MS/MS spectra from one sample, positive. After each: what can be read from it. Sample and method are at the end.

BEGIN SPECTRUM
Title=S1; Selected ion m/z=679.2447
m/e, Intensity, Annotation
295.0750, 30, 
329.0301, 30, 
337.1036, 292, 
338.1113, 187, 
365.1368, 999, 
366.0937, 31, 
366.1422, 215, 
367.1360, 42, C22H23O3S+
383.3363, 31, 
521.6739, 32, 
END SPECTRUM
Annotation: Best ion formula, uncertain: C35H35N8O5S+. A better scan would help confirm this. Retention 768 s.
Candidates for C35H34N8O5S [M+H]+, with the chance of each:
  [C-]#[N+]C(=Cc1cc2c(s1)-c1ccc(N(C)CCOC(=O)NCc3ccc(COc4nc(N)nc5nc[nH]c45)cc3)cc1C2(C)C)C(=O)OC (13%)
  COC(=O)C(C#N)=Cc1cc2c(s1)-c1ccc(N(C)CCOC(=O)NCc3ccc(COc4nc(N)nc5nc[nH]c45)cc3)cc1C2(C)C (5%)
  other (82%)

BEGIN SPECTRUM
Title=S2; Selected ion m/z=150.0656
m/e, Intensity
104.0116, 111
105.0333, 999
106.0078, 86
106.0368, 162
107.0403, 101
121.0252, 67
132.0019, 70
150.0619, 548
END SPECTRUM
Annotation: The ion is C7H8N3O+. A better scan would help confirm this. Retention 778 s.

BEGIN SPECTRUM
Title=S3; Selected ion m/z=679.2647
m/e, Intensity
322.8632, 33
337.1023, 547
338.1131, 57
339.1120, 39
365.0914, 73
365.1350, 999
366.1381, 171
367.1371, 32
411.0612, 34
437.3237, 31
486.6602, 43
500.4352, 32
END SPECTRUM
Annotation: No annotation. Retention 781 s.

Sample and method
Acquired on: maXis
Sample metadata: run type: blank
Study: Danone fermentation study
